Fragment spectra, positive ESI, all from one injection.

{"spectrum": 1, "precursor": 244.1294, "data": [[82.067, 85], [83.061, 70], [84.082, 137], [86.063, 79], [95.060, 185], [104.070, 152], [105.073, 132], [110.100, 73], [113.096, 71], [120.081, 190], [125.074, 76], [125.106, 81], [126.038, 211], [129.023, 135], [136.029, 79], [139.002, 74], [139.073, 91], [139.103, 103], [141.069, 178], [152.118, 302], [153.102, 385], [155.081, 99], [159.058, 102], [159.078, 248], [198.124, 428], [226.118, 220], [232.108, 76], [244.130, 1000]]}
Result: Losses from the precursor: H2O to 226.118, CH2O2 to 198.124. C10H18N3O4+; most likely C10H17N3O4 as [M+H]+. No structure assigned. tR 1.2 min.

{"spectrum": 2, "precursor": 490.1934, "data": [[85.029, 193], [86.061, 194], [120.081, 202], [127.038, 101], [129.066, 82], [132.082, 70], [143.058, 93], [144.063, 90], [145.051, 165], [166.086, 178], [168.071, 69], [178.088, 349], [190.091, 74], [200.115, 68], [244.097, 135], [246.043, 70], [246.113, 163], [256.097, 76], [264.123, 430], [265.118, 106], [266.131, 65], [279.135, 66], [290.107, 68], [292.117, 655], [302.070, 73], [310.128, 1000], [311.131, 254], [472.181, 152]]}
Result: C21H32NO12+; most likely C21H31NO12 as [M+H]+. No structure assigned. Likely class: Carboxylic acids and derivatives. tR 1.2 min.
Ranked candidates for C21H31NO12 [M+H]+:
O=C(O)C(Cc1ccccc1)NCC1(O)OCC(O)C(OC2OC(CO)C(O)C(O)C2O)C1O, p=0.24
O=C(O)C(Cc1ccccc1)NCC1(O)OC(CO)C(OC2OC(CO)C(O)C(O)C2O)C1O (in silico), p=0.06
not listed, p=0.70

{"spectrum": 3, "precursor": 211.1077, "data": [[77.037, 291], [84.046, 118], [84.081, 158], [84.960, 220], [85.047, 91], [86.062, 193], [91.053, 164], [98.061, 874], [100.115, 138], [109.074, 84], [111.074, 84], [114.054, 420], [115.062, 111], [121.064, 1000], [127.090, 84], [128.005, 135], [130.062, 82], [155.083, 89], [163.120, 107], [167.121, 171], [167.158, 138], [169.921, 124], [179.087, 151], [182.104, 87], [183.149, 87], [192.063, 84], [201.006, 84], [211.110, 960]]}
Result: Small ions: 121.064 C8H9O+, 98.061 C5H8NO+, 84.081 C5H10N+. Commonly read as 84.081 (lysine or pipecolate immonium), though other structures fit. tR 1.2 min.

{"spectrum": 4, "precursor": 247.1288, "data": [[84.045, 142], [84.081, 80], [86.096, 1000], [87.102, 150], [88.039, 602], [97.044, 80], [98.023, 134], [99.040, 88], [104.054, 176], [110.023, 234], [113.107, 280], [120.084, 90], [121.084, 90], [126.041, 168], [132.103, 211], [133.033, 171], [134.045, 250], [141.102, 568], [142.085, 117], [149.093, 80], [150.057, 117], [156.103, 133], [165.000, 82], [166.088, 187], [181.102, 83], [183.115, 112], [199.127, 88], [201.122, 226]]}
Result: Losses from the precursor: CH2O2 to 201.122. C10H19N2O5+; most likely C10H18N2O5 as [M+H]+. No structure assigned. Likely class: Carboxylic acids and derivatives. tR 1.3 min.
Ranked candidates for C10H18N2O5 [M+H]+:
aspartylleucine, CC(C)CC(NC(=O)C(N)CC(=O)O)C(=O)O, p=0.15
Leu-Asp, CC(C)CC(N)C(=O)NC(CC(=O)O)C(=O)O, p=0.08
Asp-Ile, CCC(C)C(NC(=O)C(N)CC(=O)O)C(=O)O, p=0.06
not listed, p=0.71

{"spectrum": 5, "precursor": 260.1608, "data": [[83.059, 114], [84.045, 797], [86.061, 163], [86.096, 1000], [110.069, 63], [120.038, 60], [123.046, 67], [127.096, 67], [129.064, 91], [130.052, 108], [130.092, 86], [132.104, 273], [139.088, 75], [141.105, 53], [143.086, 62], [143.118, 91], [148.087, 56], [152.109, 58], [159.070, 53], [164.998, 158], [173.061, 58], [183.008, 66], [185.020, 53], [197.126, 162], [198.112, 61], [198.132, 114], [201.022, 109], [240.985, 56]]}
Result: C11H22N3O4+; most likely C11H21N3O4 as [M+H]+. No structure assigned. Likely class: Carboxylic acids and derivatives. tR 1.3 min.

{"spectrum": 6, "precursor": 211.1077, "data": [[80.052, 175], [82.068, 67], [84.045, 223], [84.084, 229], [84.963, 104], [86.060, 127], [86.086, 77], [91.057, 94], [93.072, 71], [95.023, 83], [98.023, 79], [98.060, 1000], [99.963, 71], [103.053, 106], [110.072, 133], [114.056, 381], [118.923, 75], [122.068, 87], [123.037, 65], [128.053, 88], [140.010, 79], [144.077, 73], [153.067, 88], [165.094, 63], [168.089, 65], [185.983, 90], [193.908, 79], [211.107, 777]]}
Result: C10H15N2O3+; most likely C10H14N2O3 as [M+H]+. No structure assigned. tR 1.3 min.
Ranked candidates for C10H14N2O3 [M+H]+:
Cyclic-Pro-hyp, O=C1C2CC(O)CN2C(=O)C2CCCN12, p=0.09
CC1=CC(OC2CC(C)C(=O)N2)NC1=O (in silico), p=0.03
not listed, p=0.88

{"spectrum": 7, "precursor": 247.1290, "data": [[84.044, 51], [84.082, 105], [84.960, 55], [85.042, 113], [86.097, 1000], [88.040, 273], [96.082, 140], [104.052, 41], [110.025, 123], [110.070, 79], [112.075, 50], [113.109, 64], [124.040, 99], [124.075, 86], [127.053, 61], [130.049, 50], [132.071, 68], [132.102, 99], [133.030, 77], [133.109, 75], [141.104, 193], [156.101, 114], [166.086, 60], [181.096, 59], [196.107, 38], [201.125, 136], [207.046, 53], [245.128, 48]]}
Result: Losses from the precursor: CH2O2 to 201.125. Ion formula C10H19N2O5+; adduct and structure open. Likely class: Carboxylic acids and derivatives. A better scan would help confirm this. tR 1.3 min.
Ranked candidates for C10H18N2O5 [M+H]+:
aspartylleucine, CC(C)CC(NC(=O)C(N)CC(=O)O)C(=O)O, p=0.13
Asp-Ile, CCC(C)C(NC(=O)C(N)CC(=O)O)C(=O)O, p=0.06
Leu-Asp, CC(C)CC(N)C(=O)NC(CC(=O)O)C(=O)O, p=0.05
not listed, p=0.76

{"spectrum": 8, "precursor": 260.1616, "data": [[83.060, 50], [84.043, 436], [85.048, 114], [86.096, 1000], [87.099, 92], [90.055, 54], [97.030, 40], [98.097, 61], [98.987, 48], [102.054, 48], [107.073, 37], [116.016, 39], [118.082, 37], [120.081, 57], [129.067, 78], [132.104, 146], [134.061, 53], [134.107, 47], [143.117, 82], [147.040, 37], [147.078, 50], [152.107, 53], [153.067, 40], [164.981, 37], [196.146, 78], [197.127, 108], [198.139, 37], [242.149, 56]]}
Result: Best ion formula, uncertain: C11H22N3O4+. A better scan would help confirm this. tR 1.3 min.

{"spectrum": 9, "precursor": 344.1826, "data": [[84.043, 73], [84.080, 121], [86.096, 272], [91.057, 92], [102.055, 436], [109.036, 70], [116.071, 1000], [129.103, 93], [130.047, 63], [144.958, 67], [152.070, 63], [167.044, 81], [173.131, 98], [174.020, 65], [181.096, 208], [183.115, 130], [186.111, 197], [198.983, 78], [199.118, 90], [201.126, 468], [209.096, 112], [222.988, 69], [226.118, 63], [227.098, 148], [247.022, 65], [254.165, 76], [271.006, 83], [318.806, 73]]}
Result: C15H26N3O6+; most likely C15H25N3O6 as [M+H]+. No structure assigned. Likely class: Carboxylic acids and derivatives. A better scan would help confirm this. tR 1.3 min.
Ranked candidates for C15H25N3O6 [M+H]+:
Glu-Val-Pro, CC(C)C(NC(=O)C(N)CCC(=O)O)C(=O)N1CCCC1C(=O)O, p=0.42
Val-Glu-Pro, CC(C)C(N)C(=O)NC(CCC(=O)O)C(=O)N1CCCC1C(=O)O, p=0.03
not listed, p=0.55

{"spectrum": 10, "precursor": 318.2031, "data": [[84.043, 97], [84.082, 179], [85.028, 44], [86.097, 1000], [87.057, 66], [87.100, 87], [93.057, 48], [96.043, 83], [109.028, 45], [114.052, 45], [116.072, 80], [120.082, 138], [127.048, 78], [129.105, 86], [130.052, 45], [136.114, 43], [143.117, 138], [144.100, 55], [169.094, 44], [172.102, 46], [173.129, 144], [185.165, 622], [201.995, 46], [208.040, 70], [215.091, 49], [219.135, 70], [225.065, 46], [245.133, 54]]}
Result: C14H28N3O5+; most likely C14H27N3O5 as [M+H]+. No structure assigned. A better scan would help confirm this. tR 1.3 min.
Ranked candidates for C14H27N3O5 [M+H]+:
Val-Leu-Ser, CC(C)CC(NC(=O)C(N)C(C)C)C(=O)NC(CO)C(=O)O, p=0.12
Leu-Ser-Val, CC(C)CC(N)C(=O)NC(CO)C(=O)NC(C(=O)O)C(C)C, p=0.10
Ser-Leu-Val, CC(C)CC(NC(=O)C(N)CO)C(=O)NC(C(=O)O)C(C)C, p=0.06
Ser-Ile-Val, CCC(C)C(NC(=O)C(N)CO)C(=O)NC(C(=O)O)C(C)C, p=0.05
Leu-Val-Ser, CC(C)CC(N)C(=O)NC(C(=O)NC(CO)C(=O)O)C(C)C, p=0.05
not listed, p=0.62

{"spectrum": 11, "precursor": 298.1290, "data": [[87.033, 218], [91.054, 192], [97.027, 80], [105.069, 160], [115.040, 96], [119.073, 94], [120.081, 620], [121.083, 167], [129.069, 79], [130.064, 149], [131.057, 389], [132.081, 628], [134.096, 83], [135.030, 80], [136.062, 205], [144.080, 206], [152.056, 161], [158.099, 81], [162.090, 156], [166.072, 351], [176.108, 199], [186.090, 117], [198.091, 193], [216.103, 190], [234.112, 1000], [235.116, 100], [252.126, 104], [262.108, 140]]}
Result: Losses from the precursor: 2 H2O to 262.108, CH2O2 + H2O to 234.112. Ion formula C14H20NO6+; adduct and structure open. A better scan would help confirm this. tR 1.3 min.

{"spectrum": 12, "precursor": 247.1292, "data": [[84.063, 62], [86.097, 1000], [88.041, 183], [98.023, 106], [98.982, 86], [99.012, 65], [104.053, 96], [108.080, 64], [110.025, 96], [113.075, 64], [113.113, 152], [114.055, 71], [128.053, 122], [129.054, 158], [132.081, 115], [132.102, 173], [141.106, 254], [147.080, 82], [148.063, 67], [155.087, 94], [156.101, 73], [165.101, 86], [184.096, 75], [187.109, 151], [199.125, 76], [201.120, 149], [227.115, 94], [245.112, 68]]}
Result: Losses from the precursor: C2H4O2 to 187.109. C10H19N2O5+; most likely C10H18N2O5 as [M+H]+. No structure assigned. Likely class: Carboxylic acids and derivatives. tR 1.3 min.
Ranked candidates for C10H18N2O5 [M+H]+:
aspartylleucine, CC(C)CC(NC(=O)C(N)CC(=O)O)C(=O)O, p=0.15
Asp-Ile, CCC(C)C(NC(=O)C(N)CC(=O)O)C(=O)O, p=0.09
Leu-Asp, CC(C)CC(N)C(=O)NC(CC(=O)O)C(=O)O, p=0.06
beta-Aspartylleucine, CC(C)CC(NC(=O)CC(N)C(=O)O)C(=O)O, p=0.04
2-[(2-amino-3-carboxypropanoyl)amino]hexanoic acid, CCCCC(NC(=O)C(N)CC(=O)O)C(=O)O, p=0.03
not listed, p=0.63

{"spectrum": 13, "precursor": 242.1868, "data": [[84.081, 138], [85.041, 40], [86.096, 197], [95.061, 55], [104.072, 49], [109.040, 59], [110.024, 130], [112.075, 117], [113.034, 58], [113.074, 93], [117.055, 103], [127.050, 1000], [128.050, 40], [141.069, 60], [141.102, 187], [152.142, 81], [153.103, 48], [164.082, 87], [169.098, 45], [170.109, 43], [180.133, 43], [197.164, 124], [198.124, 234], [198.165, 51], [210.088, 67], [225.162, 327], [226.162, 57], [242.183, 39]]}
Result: Best ion formula, uncertain: C12H24N3O2+. A better scan would help confirm this. tR 1.3 min.
Ranked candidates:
H-Lys-Leu-OH, CC(C)CC(NC(=O)C(N)CCCCN)C(=O)O as [M+H-H2O]+, p=0.28
3-(4-aminobutyl)-6-(2-methylpropyl)piperazine-2,5-dione, CC(C)CC1NC(=O)C(CCCCN)NC1=O as [M+H]+, p=0.05
not listed, p=0.67

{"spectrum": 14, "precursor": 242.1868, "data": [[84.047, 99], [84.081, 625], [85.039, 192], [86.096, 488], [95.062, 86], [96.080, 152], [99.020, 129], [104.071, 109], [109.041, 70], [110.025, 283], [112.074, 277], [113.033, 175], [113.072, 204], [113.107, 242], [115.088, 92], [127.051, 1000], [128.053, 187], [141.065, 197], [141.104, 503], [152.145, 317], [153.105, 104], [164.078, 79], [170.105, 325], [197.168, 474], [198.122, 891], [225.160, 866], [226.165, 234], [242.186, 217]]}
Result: Losses from the precursor: NH3 to 225.160. Best ion formula, uncertain: C12H24N3O2+. A better scan would help confirm this. tR 1.3 min.
Ranked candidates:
H-Lys-Leu-OH, CC(C)CC(NC(=O)C(N)CCCCN)C(=O)O as [M+H-H2O]+, p=0.28
3-(4-aminobutyl)-6-(2-methylpropyl)piperazine-2,5-dione, CC(C)CC1NC(=O)C(CCCCN)NC1=O as [M+H]+, p=0.05
not listed, p=0.67

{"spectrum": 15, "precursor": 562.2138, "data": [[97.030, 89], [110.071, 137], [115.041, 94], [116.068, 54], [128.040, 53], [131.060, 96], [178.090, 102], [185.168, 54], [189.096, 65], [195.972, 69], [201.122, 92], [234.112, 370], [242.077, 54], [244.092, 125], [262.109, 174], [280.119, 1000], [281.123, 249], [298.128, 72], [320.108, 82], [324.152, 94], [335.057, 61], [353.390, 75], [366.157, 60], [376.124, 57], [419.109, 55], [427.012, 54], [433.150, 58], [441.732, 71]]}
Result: Best ion formula, uncertain: C24H36NO14+. A better scan would help confirm this. tR 1.3 min.

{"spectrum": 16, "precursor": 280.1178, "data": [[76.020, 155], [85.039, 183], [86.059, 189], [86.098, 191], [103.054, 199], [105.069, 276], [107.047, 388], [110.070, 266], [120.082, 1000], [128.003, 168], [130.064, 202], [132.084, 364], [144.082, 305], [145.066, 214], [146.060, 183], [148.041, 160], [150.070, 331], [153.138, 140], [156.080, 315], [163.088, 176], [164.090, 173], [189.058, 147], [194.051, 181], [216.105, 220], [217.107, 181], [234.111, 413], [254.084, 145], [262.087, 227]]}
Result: Best ion formula, uncertain: C14H18NO5+. tR 1.4 min.

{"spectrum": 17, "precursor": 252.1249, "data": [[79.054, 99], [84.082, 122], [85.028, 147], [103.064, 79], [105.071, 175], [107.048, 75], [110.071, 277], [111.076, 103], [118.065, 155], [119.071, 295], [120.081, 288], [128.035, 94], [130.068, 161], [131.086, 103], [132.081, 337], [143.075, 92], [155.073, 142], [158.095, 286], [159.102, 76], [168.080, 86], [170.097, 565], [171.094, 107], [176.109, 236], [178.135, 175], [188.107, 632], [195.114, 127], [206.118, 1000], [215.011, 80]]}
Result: Small ions: 159.102 C8H15O3+, 132.081 C9H10N+, 120.081 C8H10N+, 118.065 C8H8N+, 110.071 C5H8N3+, 85.028 C4H5O2+. Commonly read as 120.081 (phenylalanine immonium), 110.071 (histidine immonium), though other structures fit. tR 1.4 min.

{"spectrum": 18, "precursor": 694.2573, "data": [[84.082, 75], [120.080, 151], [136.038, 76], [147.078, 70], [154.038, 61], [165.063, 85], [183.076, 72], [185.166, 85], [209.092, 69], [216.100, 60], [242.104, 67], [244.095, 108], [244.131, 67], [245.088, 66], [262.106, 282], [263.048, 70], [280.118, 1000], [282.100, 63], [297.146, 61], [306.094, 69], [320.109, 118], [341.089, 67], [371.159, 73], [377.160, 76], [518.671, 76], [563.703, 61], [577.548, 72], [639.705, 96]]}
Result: Best ion formula, uncertain: C29H44NO18+. A better scan would help confirm this. tR 1.5 min.

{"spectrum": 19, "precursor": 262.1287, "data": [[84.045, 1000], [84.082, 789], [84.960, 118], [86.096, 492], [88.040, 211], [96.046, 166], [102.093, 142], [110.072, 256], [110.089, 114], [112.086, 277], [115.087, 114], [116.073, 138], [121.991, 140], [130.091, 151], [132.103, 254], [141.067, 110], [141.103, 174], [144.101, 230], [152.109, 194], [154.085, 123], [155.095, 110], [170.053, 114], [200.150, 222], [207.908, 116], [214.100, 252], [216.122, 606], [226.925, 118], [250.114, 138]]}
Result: Losses from the precursor: C6H8O6 to 86.096. Best ion formula, uncertain: C11H20NO6+. tR 1.5 min.

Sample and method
Sample origin: Prevotella sp. oral taxon 317
Mass spectrometer: maXis
Strain: Prevotella sp. F0108
Method: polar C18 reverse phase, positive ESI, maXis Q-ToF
Material: bacterial culture
Extract: methanol
Medium: fecal culture medium with bile salts
Time: 72 h anaerobic incubation
Project: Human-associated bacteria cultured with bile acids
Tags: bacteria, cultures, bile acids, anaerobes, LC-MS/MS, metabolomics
